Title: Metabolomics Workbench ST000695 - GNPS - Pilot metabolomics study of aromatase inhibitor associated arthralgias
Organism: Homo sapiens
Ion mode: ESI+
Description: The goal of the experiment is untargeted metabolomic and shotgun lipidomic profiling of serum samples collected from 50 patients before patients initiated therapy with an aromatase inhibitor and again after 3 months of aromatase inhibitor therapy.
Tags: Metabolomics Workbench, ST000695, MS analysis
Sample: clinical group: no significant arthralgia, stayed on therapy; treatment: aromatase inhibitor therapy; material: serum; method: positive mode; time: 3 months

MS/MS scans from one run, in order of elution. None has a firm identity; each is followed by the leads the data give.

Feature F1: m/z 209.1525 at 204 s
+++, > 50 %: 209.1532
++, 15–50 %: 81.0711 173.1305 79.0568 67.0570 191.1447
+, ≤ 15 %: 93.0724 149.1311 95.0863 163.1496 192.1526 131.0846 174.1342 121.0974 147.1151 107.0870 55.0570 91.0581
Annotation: Ion formula probably C13H21O2+. Another ion of the same compound would help confirm this.

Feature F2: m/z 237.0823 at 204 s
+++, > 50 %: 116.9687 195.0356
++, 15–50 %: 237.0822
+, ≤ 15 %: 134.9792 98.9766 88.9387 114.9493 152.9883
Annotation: Likely calcium adduct ion: CaC8H21O3S+.

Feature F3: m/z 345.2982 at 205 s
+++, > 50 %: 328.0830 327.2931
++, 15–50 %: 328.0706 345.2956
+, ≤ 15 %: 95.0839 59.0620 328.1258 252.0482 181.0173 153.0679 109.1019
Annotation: Ion formula C20H41O4+; adduct and structure open. A better scan would help confirm this. Much of the strong signal is not assigned to this ion.

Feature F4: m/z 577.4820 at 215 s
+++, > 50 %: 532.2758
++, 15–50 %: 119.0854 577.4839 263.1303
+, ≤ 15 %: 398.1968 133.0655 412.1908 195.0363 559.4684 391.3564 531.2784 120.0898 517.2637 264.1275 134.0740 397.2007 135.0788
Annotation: Ion formula probably C36H65O5+. A better scan would help confirm this.

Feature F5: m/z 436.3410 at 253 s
+++, > 50 %: 436.3438 [precursor] 391.2889 149.0237 [C8H5O3+]
++, 15–50 %: 278.2061 279.1614 [C16H23O4+ (loss of C10H23N)] 249.2057 [C13H29O4+ (loss of C13H17N)]
+, ≤ 15 %: 167.0347 [C8H7O4+] 376.2846 [C23H38NO3+ (loss of C3H8O)] 261.1487 419.3167 [C26H43O4+ (loss of NH3)] 294.2068 [C17H28NO3+ (loss of C9H18O)] 113.1294 234.1872 [C15H24NO+] 206.1518 150.0899 71.0879 248.1981
Annotation: Ion formula probably C26H46NO4+. Class: Benzene and substituted derivatives.

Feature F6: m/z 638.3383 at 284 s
+++, > 50 %: 621.3107 [C33H51O7P2+ (loss of NH3)]
++, 15–50 %: 509.1867 [C25H35O7P2+ (loss of C8H19N)] 565.2499 [C29H43O7P2+ (loss of C4H11N)] 638.3375 [precursor]
+, ≤ 15 %: 453.1234 [C21H27O7P2+ (loss of C12H27N)] 335.1785 279.1152 223.0524 [C11H12O3P+] 271.2065 [C19H27O+]
Annotation: Ion formula probably C33H54NO7P2+.
Possible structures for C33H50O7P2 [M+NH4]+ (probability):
  CC(C)(C)c1ccc(OP2OCC3(CO2)COP(=O)(Oc2ccc(C(C)(C)C)cc2C(C)(C)C)OC3)c(C(C)(C)C)c1 (39%)
  something else (61%)

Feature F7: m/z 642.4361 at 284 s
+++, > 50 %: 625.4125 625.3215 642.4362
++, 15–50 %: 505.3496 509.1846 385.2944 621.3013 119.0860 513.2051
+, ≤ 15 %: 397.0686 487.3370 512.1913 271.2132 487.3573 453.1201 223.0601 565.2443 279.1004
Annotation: Mass differences fit NH3 to 625.4125. By mass alone: 119.0860 C9H11+.

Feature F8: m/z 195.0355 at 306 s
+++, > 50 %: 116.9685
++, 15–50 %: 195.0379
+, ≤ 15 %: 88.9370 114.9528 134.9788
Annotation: Likely inorganic or metal-containing ion.

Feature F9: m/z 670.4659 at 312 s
+++, > 50 %: 653.4432 [C40H61O7+ (loss of NH3)] 519.3679 [C31H51O6+ (loss of C9H13NO)]
++, 15–50 %: 385.2928 [C22H41O5+] 501.3555 [C31H49O5+ (loss of C9H15NO2)] 119.0853 [C9H11+] 653.3888
+, ≤ 15 %: 367.2924 653.5068 239.2413 129.0516 364.1782 [C19H26NO6+] 385.3304 363.1649
Annotation: Ion formula probably C40H64NO7+.

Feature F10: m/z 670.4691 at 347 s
+++, > 50 %: 653.4413 [C40H61O7+ (loss of NH3)]
++, 15–50 %: 670.4700 [precursor]
+, ≤ 15 %: 105.0707 [C8H9+] 533.3819 [C32H53O6+ (loss of C8H11NO)] 413.3272 [C24H45O5+] 547.3601
Annotation: [M+NH4]+ of C40H60O7; a weak lead is CCCCCCCCCCCCCCCCCC(=O)OCC(O)C1OC(c2ccc(C)cc2)OC2COC(c3ccc(C)cc3)OC21 or something close to it.
Possible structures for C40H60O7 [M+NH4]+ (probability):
  CCCCCCCCCCCCCCCCCC(=O)OCC(O)C1OC(c2ccc(C)cc2)OC2COC(c3ccc(C)cc3)OC21 (59%)
  something else (41%)

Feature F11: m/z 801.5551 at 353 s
+++, > 50 %: 801.5502 [precursor] 219.1749 [C15H23O+]
+, ≤ 15 %: 784.5204 [C48H70N3O6+ (loss of NH3)]
Annotation: [M+NH4]+ of C48H69N3O6; best candidate, uncertain: Irganox 3114, CC(C)(C)c1cc(Cn2c(=O)n(Cc3cc(C(C)(C)C)c(O)c(C(C)(C)C)c3)c(=O)n(Cc3cc(C(C)(C)C)c(O)c(C(C)(C)C)c3)c2=O)cc(C(C)(C)C)c1O. Class: Benzene and substituted derivatives.
Possible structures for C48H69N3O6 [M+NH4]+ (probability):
  Irganox 3114, CC(C)(C)c1cc(Cn2c(=O)n(Cc3cc(C(C)(C)C)c(O)c(C(C)(C)C)c3)c(=O)n(Cc3cc(C(C)(C)C)c(O)c(C(C)(C)C)c3)c2=O)cc(C(C)(C)C)c1O (65%)
  something else (35%)

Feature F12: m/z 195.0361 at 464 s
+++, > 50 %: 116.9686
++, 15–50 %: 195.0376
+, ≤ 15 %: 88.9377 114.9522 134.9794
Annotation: Likely inorganic or metal-containing ion.

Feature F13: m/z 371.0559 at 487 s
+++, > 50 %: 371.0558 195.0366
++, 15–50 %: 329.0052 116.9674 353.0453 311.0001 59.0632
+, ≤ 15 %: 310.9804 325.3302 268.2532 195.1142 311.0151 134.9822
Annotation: Likely metal adduct ion. A better scan would help confirm this.

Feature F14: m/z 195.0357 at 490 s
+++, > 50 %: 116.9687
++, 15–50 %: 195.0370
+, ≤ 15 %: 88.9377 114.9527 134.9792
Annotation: Likely inorganic or metal-containing ion.

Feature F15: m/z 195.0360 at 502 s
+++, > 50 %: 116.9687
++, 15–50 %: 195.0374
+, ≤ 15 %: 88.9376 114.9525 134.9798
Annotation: Likely inorganic or metal-containing ion.

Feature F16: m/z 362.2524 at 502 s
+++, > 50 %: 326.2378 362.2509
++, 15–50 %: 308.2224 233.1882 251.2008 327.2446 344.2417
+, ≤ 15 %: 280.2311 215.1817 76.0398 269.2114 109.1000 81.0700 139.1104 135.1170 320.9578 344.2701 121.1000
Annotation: Mass differences fit H2O to 344.2417, 3 H2O to 308.2224. By mass alone: 135.1170 C10H15+, 81.0700 C6H9+, 76.0398 C2H6NO2+.

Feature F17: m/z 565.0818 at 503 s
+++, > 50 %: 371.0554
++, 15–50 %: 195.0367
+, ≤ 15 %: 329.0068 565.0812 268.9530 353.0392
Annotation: Formula candidates: C27H22N2O8PS+ 0.23.

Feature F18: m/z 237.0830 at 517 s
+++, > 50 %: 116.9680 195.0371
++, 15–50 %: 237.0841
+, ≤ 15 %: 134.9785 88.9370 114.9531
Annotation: Likely calcium adduct ion: CaC8H21O3S+.

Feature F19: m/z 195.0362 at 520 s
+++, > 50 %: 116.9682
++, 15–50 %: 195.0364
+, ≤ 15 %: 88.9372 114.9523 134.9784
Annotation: Likely inorganic or metal-containing ion.

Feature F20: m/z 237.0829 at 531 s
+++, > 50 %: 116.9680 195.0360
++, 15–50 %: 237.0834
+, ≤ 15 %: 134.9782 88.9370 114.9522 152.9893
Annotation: Likely calcium adduct ion: CaC8H21O3S+.

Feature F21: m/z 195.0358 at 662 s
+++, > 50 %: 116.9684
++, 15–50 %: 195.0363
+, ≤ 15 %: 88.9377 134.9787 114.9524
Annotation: Likely inorganic or metal-containing ion.

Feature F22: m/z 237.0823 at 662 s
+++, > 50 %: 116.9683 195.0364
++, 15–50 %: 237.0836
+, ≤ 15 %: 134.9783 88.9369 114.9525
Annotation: Likely calcium adduct ion: CaC8H21O3S+.

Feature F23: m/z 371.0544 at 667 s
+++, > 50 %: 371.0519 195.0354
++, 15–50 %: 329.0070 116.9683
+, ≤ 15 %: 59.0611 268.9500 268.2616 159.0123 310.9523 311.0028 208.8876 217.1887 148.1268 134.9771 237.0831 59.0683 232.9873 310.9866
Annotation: Likely metal adduct ion. A better scan would help confirm this.

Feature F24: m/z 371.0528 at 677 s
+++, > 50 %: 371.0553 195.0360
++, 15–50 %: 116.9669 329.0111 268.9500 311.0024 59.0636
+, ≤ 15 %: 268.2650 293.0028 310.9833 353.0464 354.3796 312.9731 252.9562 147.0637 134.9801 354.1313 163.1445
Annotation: Likely metal adduct ion. A better scan would help confirm this.

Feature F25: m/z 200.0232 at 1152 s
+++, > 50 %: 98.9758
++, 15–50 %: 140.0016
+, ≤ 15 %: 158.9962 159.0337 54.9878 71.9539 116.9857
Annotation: Likely calcium adduct ion: CaC6H10NO4+.
